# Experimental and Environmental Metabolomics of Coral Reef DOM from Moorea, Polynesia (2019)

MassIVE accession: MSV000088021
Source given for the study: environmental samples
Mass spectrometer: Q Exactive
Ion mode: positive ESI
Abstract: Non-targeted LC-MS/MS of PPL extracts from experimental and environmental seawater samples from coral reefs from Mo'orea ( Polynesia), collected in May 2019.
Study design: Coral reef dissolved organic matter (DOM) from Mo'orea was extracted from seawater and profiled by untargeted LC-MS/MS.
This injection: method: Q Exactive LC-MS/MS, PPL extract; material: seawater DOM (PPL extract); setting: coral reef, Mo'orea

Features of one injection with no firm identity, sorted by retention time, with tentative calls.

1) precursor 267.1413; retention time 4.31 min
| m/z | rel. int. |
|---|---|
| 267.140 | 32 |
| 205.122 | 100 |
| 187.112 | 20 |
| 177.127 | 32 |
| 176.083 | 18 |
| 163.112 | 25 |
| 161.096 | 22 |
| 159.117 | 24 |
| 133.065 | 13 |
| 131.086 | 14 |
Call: Tentative composition C15H23O2S+.
Peak formulas, by exact mass: m/z 267.140 C15H23O2S+ (precursor); m/z 205.122 C13H17O2+ (C2H6S lost); m/z 187.112 C13H15O+ (C2H8OS lost); m/z 177.127 C12H17O+ (C3H6OS lost); m/z 176.083 C11H12O2+•; m/z 163.112 C11H15O+; m/z 161.096 C11H13O+; m/z 159.117 C12H15+; m/z 133.065 C9H9O+; m/z 131.086 C10H11+

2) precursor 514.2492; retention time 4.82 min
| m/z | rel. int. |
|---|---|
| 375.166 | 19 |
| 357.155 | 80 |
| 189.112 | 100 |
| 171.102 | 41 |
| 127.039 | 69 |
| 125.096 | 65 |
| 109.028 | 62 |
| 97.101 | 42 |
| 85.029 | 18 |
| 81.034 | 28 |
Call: Tentative composition C21H40NO13+.
Peak formulas, by exact mass: m/z 189.112 C9H17O4+; m/z 171.102 C9H15O3+; m/z 127.039 C6H7O3+; m/z 125.096 C8H13O+; m/z 109.028 C6H5O2+; m/z 97.101 C7H13+; m/z 85.029 C4H5O2+; m/z 81.034 C5H5O+

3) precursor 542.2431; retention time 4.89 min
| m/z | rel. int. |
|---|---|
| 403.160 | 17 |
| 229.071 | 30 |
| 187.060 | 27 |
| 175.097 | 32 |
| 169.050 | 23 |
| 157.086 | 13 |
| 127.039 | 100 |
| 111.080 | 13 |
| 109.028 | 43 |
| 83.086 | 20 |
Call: Fragments with one fitting formula: 169.050 C8H9O4+, 157.086 C8H13O3+, 127.039 C6H7O3+, 111.080 C7H11O+, 109.028 C6H5O2+, 83.086 C6H11+. Ranked ion formulas (unconfirmed): C26H40NO9S+ (95% of fragment height).

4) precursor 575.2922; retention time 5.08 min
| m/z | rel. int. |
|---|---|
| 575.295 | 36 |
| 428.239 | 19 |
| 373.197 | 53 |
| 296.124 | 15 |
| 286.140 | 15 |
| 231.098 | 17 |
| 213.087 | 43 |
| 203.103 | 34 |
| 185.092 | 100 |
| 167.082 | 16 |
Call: Ranked ion formulas (unconfirmed): C25H43N4O11+ (97% of fragment height). The first would be C25H42N4O11 as [M+H]+. If C25H43N4O11+: main product ions: 428.239 C20H34N3O7+, 373.197 C17H29N2O7+, 296.124 C13H18N3O5+, 286.140 C12H20N3O5+, 231.098 C9H15N2O5+, 213.087 C9H13N2O4+, 203.103 C8H15N2O4+, 185.092 C8H13N2O3+, 167.082 C8H11N2O2+.

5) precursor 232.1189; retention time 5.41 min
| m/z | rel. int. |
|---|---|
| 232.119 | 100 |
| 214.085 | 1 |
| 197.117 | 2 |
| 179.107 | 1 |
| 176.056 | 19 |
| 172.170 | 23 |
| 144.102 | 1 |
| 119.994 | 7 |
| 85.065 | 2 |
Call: Tentative composition C11H22NS2+. This spectrum alone may not be enough to confirm it.
Chance of each structure for C11H21NS2 [M+H]+: N,N-dibutyl-1,3-dithiol-4-amine, CCCCN(CCCC)C1=CSCS1 (0.14); 3-octyl-1,3-thiazolidine-2-thione, CCCCCCCCN1CCSC1=S (0.09); other (0.77)
Peak formulas, by exact mass: m/z 232.119 C11H22NS2+ (precursor); m/z 176.056 C7H14NS2+ (C4H8 lost); m/z 119.994 C3H6NS2+

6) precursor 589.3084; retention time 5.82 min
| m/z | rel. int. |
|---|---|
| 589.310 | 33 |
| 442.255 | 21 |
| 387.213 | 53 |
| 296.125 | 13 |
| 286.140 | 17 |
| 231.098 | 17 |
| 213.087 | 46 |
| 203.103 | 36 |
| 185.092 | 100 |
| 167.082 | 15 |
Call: Tentative composition C26H45N4O11+.
Peak formulas, by exact mass: m/z 589.310 C26H45N4O11+ (precursor); m/z 442.255 C21H36N3O7+; m/z 387.213 C18H31N2O7+; m/z 296.125 C13H18N3O5+; m/z 286.140 C12H20N3O5+; m/z 231.098 C9H15N2O5+; m/z 213.087 C9H13N2O4+; m/z 203.103 C8H15N2O4+; m/z 185.092 C8H13N2O3+; m/z 167.082 C8H11N2O2+

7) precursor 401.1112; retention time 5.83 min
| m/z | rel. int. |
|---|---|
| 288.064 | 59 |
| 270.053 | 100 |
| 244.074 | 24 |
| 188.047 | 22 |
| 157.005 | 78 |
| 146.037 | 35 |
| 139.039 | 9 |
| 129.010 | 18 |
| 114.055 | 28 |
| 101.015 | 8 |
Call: Fragments with one fitting formula: 139.039 C7H7O3+, 114.055 C5H8NO2+. Ranked ion formulas (unconfirmed): C16H22N2O8P+ (100% of fragment height); C17H22ClN2O7+ (100% of fragment height).

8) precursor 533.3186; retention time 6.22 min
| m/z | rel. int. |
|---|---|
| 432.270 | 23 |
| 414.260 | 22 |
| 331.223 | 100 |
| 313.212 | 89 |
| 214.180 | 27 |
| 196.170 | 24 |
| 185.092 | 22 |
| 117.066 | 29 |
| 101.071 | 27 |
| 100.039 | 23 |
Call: Fragments with one fitting formula: 117.066 C4H9N2O2+, 101.071 C4H9N2O+, 100.039 C4H6NO2+. Ranked ion formulas (unconfirmed): C24H45N4O9+ (100% of fragment height).

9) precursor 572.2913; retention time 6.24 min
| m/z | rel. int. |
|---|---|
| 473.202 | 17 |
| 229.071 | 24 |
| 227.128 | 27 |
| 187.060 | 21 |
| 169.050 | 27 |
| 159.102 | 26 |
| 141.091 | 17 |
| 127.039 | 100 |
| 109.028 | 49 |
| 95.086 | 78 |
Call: Tentative composition C24H46NO14+.
Peak formulas, by exact mass: m/z 473.202 C22H33O11+ (C2H13NO3 lost); m/z 229.071 C10H13O6+; m/z 227.128 C12H19O4+; m/z 187.060 C8H11O5+; m/z 169.050 C8H9O4+; m/z 159.102 C8H15O3+; m/z 141.091 C8H13O2+; m/z 127.039 C6H7O3+; m/z 109.028 C6H5O2+; m/z 95.086 C7H11+

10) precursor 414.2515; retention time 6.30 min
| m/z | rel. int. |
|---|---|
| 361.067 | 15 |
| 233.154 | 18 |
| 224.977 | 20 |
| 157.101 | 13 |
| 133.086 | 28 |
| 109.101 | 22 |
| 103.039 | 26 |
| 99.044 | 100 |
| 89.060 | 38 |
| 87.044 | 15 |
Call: Fragments with one fitting formula: 157.101 C12H13+, 133.086 C6H13O3+, 109.101 C8H13+, 103.039 C4H7O3+, 99.044 C5H7O2+, 89.060 C4H9O2+, 87.044 C4H7O2+. Often a marker: 133.086 (polyethylene glycol unit), 89.060 (polyethylene glycol unit); isomers are possible. Ranked ion formulas (unconfirmed): C20H37N3O4P+ (86% of fragment height).

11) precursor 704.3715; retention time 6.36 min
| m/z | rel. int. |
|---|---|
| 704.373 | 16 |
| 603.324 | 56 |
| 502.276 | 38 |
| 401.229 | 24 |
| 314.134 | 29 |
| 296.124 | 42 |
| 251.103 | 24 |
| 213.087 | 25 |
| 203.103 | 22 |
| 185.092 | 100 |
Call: No confident match or formula.

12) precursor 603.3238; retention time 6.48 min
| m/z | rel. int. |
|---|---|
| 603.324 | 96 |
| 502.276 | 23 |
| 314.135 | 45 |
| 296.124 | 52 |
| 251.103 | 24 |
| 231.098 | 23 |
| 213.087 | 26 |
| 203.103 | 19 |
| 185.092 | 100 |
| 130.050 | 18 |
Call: Fragments with one fitting formula: 130.050 C5H8NO3+. Ranked ion formulas (unconfirmed): C27H47N4O11+ (100% of fragment height).

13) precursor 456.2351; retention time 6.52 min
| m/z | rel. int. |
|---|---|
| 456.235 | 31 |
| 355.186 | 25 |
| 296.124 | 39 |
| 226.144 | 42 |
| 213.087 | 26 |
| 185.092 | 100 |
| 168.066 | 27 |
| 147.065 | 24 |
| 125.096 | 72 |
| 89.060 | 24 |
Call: Fragments with one fitting formula: 168.066 C8H10NO3+, 147.065 C6H11O4+, 125.096 C8H13O+, 89.060 C4H9O2+. Often a marker: 89.060 (polyethylene glycol unit); isomers are possible.

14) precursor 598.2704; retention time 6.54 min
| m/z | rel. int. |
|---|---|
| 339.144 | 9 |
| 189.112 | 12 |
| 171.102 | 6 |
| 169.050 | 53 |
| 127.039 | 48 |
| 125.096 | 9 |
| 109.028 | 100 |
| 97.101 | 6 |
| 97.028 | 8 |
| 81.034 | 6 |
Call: Tentative composition C25H44NO15+.
Chance of each structure: COC(=O)CCCOCCOCCOCCOC1OC(COC(C)=O)C(OC(C)=O)C(OC(C)=O)C1OC(C)=O as [M+NH4]+ (0.14); CC(=O)OCC1OC(OCCOCCOCCOCCOCC(O)CO)C(CC(N)=O)C(OC(C)=O)C1OC(C)=O as [M+H]+ (0.04); CC(=O)NC1C(OCCOCCOCCOCCOCC(O)CO)OC(COC(C)=O)C(OC(C)=O)C1OC(C)=O as [M+H]+ (0.04); other (0.78)
Peak formulas, by exact mass: m/z 189.112 C9H17O4+; m/z 171.102 C9H15O3+; m/z 169.050 C8H9O4+; m/z 127.039 C6H7O3+; m/z 125.096 C8H13O+; m/z 109.028 C6H5O2+; m/z 97.101 C7H13+; m/z 97.028 C5H5O2+; m/z 81.034 C5H5O+

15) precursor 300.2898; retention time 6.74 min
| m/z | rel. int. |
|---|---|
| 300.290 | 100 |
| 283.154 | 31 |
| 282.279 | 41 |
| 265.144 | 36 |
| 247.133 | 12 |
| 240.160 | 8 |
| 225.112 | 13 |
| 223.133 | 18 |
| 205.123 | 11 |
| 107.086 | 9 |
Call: Ion formula C18H38NO2+; adduct and structure open. May be an in-source fragment.

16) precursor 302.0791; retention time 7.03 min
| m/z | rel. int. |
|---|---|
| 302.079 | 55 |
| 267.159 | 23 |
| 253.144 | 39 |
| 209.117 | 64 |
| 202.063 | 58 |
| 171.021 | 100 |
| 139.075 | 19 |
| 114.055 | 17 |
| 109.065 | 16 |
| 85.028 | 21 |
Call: Ranked ion formulas (unconfirmed): C12H17NO6P+ (72% of fragment height); C13H17ClNO5+ (72% of fragment height). The first would be C12H16NO6P as [M+H]+. If C12H17NO6P+: fragment formulas: 209.117 C12H17O3+, 202.063 C8H13NO3P+, 171.021 C7H8O3P+, 139.075 C8H11O2+, 114.055 C5H8NO2+, 109.065 C7H9O+, 85.028 C4H5O2+.

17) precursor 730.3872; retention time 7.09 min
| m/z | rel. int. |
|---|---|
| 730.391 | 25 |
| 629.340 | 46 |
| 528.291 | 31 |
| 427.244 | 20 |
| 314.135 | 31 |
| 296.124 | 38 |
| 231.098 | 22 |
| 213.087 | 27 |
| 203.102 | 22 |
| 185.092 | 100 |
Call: Unknown.

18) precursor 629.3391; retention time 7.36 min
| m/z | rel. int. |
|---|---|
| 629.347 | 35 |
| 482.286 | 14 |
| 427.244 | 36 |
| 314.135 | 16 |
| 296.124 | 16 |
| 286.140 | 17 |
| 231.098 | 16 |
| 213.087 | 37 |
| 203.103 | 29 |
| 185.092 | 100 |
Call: Ranked ion formulas (unconfirmed): C29H49N4O11+ (96% of fragment height). The first would be C29H48N4O11 as [M+H]+. If C29H49N4O11+: fragment formulas: 482.286 C24H40N3O7+, 427.244 C21H35N2O7+, 314.135 C13H20N3O6+, 296.124 C13H18N3O5+, 286.140 C12H20N3O5+, 231.098 C9H15N2O5+, 213.087 C9H13N2O4+, 203.103 C8H15N2O4+, 185.092 C8H13N2O3+.

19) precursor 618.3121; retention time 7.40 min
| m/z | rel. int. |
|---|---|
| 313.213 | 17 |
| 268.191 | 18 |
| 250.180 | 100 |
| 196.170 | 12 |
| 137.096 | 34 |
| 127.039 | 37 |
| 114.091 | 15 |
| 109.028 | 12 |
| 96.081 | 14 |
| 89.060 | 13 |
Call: Tentative composition C29H48NO13+.
Peak formulas, by exact mass: m/z 268.191 C15H26NO3+; m/z 250.180 C15H24NO2+; m/z 196.170 C12H22NO+; m/z 137.096 C9H13O+; m/z 127.039 C6H7O3+; m/z 114.091 C6H12NO+; m/z 109.028 C6H5O2+; m/z 96.081 C6H10N+; m/z 89.060 C4H9O2+

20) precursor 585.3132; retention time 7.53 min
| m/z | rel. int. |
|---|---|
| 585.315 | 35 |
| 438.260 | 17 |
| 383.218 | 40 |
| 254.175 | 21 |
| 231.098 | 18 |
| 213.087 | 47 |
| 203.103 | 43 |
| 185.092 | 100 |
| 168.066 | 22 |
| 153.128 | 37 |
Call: Tentative composition C27H45N4O10+.
Chance of each structure for C27H44N4O10 [M+H]+: CCNC(=O)C(CCC(=O)O)NC(=O)CCC(NC(=O)C1CCC(CNC(=O)CC(C)CCC(=O)O)CC1)C(=O)O (0.15); other (0.85)
Peak formulas, by exact mass: m/z 585.315 C27H45N4O10+ (precursor); m/z 438.260 C22H36N3O6+; m/z 383.218 C19H31N2O6+; m/z 254.175 C14H24NO3+; m/z 231.098 C9H15N2O5+; m/z 213.087 C9H13N2O4+; m/z 203.103 C8H15N2O4+; m/z 185.092 C8H13N2O3+; m/z 168.066 C8H10NO3+; m/z 153.128 C10H17O+

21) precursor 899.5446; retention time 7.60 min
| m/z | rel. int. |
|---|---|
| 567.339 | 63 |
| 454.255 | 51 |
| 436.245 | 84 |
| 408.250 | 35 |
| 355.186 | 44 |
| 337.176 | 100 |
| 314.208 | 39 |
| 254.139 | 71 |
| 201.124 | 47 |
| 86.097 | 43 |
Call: Fragments with one fitting formula: 86.097 C5H12N+. Often a marker: 86.097 (leucine or isoleucine immonium); isomers are possible.

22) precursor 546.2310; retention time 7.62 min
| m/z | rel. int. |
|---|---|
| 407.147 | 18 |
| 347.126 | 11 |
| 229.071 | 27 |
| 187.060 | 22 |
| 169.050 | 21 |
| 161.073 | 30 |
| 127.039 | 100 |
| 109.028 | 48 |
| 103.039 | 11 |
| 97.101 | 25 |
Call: Tentative composition C26H37NNaO10+. Another ion of the same compound would help confirm this.
Peak formulas, by exact mass: m/z 229.071 C10H13O6+; m/z 187.060 C8H11O5+; m/z 169.050 C8H9O4+; m/z 127.039 C6H7O3+; m/z 109.028 C6H5O2+; m/z 103.039 C4H7O3+; m/z 97.101 C7H13+

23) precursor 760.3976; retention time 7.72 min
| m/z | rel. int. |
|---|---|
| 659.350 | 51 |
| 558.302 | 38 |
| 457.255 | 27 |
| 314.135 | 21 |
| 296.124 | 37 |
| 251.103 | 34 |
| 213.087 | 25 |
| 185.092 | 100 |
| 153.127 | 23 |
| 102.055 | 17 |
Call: Fragments with one fitting formula: 153.127 C10H17O+, 102.055 C4H8NO2+.

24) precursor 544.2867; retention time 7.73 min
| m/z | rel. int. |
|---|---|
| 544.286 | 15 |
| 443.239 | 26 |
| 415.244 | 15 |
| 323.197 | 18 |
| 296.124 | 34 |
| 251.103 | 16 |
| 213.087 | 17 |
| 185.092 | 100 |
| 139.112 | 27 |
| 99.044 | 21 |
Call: Precursor loses C5H7NO3 to 415.244. Ranked ion formulas (unconfirmed): C25H42N3O10+ (100% of fragment height). The first would be C25H41N3O10 as [M+H]+. If C25H42N3O10+: fragment formulas: 443.239 C21H35N2O8+, 415.244 C20H35N2O7+, 323.197 C17H27N2O4+, 296.124 C13H18N3O5+, 251.103 C12H15N2O4+, 213.087 C9H13N2O4+, 185.092 C8H13N2O3+, 139.112 C9H15O+, 99.044 C5H7O2+.

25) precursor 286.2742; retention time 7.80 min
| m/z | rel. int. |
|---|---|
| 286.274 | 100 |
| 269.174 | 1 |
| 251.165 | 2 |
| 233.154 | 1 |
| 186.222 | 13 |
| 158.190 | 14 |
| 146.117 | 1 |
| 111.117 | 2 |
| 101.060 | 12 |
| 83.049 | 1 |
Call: Likely formula C17H36NO2 ([M]+, ion C17H36NO2+).
Chance of each structure for C17H36NO2 [M]+: CCCCCCCCCC[N+](C)(C)CCCCC(=O)O (in silico) (0.14); other (0.86)
Peak formulas, by exact mass: m/z 286.274 C17H36NO2+ (precursor); m/z 186.222 C12H28N+; m/z 158.190 C10H24N+; m/z 146.117 C7H16NO2+; m/z 111.117 C8H15+; m/z 101.060 C5H9O2+; m/z 83.049 C5H7O+

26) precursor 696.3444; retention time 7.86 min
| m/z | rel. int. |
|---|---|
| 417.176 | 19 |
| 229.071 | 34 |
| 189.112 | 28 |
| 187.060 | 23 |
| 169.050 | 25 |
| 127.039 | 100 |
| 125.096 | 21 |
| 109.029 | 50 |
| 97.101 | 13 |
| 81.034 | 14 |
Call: Tentative composition C31H54NO16+.
Peak formulas, by exact mass: m/z 417.176 C19H29O10+; m/z 229.071 C10H13O6+; m/z 189.112 C9H17O4+; m/z 187.060 C8H11O5+; m/z 169.050 C8H9O4+; m/z 127.039 C6H7O3+; m/z 125.096 C8H13O+; m/z 109.029 C6H5O2+; m/z 97.101 C7H13+; m/z 81.034 C5H5O+

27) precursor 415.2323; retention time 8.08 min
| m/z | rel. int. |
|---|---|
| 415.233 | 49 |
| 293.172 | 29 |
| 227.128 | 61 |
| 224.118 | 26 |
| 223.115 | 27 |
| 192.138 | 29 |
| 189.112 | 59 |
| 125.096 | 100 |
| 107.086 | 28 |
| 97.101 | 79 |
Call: Likely formula C21H34O8 ([M+H]+, ion C21H35O8+).
Peak formulas, by exact mass: m/z 415.233 C21H35O8+ (precursor); m/z 227.128 C12H19O4+; m/z 189.112 C9H17O4+; m/z 125.096 C8H13O+; m/z 107.086 C8H11+; m/z 97.101 C7H13+

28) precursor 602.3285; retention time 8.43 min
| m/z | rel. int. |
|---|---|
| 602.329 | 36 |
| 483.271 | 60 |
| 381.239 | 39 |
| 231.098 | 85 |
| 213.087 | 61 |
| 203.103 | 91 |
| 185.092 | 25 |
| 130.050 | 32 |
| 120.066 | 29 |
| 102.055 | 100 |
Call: Likely formula C28H47N3O11 ([M+H]+, ion C28H48N3O11+).
Chance of each structure for C28H47N3O11 [M+H]+: CCCCCCCCCCCCC(=O)NC(CCC(=O)NC(CCC(=O)O)C(=O)O)C(=O)NC(CCC(=O)O)C(=O)O (0.19); CCCCCCCCCC(=O)NC(CCC(=O)NC(CC(CCC)C(=O)O)C(=O)O)C(=O)NC(CCC(=O)O)C(=O)O (0.14); CCCCCCCCCCCCCC(=O)NC(CCC(=O)O)C(=O)NC(CCC(=O)O)C(=O)NC(CC(=O)O)C(=O)O (in silico) (0.05); other (0.62)
Peak formulas, by exact mass: m/z 602.329 C28H48N3O11+ (precursor); m/z 483.271 C24H39N2O8+; m/z 381.239 C20H33N2O5+; m/z 231.098 C9H15N2O5+; m/z 213.087 C9H13N2O4+; m/z 203.103 C8H15N2O4+; m/z 185.092 C8H13N2O3+; m/z 130.050 C5H8NO3+; m/z 120.066 C4H10NO3+; m/z 102.055 C4H8NO2+

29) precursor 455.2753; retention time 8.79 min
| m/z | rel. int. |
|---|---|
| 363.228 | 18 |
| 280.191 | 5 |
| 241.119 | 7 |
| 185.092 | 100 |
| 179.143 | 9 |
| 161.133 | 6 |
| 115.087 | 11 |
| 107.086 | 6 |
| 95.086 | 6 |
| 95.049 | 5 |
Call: Tentative composition C23H39N2O7+.
Peak formulas, by exact mass: m/z 363.228 C20H31N2O4+ (C3H8O3 lost); m/z 280.191 C16H26NO3+; m/z 241.119 C11H17N2O4+; m/z 185.092 C8H13N2O3+; m/z 179.143 C12H19O+; m/z 161.133 C12H17+; m/z 115.087 C5H11N2O+; m/z 107.086 C8H11+; m/z 95.086 C7H11+; m/z 95.049 C6H7O+

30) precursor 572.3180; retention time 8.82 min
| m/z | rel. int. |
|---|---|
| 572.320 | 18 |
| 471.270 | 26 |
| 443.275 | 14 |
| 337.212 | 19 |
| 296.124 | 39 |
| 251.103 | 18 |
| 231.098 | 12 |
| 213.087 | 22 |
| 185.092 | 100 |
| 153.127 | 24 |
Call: Likely formula C27H45N3O10 ([M+H]+, ion C27H46N3O10+).
Peak formulas, by exact mass: m/z 572.320 C27H46N3O10+ (precursor); m/z 471.270 C23H39N2O8+; m/z 443.275 C22H39N2O7+; m/z 337.212 C18H29N2O4+; m/z 296.124 C13H18N3O5+; m/z 251.103 C12H15N2O4+; m/z 231.098 C9H15N2O5+; m/z 213.087 C9H13N2O4+; m/z 185.092 C8H13N2O3+; m/z 153.127 C10H17O+

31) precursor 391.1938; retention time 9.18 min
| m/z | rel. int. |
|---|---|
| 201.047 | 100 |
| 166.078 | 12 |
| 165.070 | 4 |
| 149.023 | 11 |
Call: [M+H]+ of C25H27ClN2, probably Meclizine, Cc1cccc(CN2CCN(C(c3ccccc3)c3ccc(Cl)cc3)CC2)c1. Likely class: Benzene and substituted derivatives.
Chance of each structure for C25H27ClN2 [M+H]+: Meclizine, Cc1cccc(CN2CCN(C(c3ccccc3)c3ccc(Cl)cc3)CC2)c1 (0.87); Cc1ccccc1CN1CCN(C(c2ccccc2)c2ccc(Cl)cc2)CC1 (0.03); other (0.10)
Peak formulas, by exact mass: m/z 201.047 C13H10Cl+; m/z 166.078 C13H10+•; m/z 165.070 C13H9+

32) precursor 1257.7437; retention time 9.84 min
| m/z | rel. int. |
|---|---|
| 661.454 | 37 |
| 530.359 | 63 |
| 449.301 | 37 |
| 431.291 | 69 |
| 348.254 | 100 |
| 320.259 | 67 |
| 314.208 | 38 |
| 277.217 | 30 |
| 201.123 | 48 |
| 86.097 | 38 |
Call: Fragments with one fitting formula: 86.097 C5H12N+. Often a marker: 86.097 (leucine or isoleucine immonium); isomers are possible.

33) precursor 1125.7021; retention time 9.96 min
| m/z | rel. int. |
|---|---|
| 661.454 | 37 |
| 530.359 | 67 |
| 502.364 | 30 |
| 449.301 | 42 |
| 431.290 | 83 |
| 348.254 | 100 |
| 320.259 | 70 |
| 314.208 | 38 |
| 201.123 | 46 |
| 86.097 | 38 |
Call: Fragments with one fitting formula: 86.097 C5H12N+. Often a marker: 86.097 (leucine or isoleucine immonium); isomers are possible.

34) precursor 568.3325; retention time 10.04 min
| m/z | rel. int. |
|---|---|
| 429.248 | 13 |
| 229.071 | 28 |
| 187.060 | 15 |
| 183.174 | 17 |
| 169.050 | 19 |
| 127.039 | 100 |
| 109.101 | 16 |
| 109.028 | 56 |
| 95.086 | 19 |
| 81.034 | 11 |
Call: Tentatively CCCCCCCCCCCC(=O)OC1C(O)C(COC(C)=O)OC(OCC(O)C(O)CO)C1OC(C)=O or a related isomer (C26H46O12, [M+NH4]+). Likely class: Saccharolipids.
Peak formulas, by exact mass: m/z 229.071 C10H13O6+; m/z 187.060 C8H11O5+; m/z 183.174 C12H23O+; m/z 169.050 C8H9O4+; m/z 127.039 C6H7O3+; m/z 109.101 C8H13+; m/z 109.028 C6H5O2+; m/z 95.086 C7H11+; m/z 81.034 C5H5O+
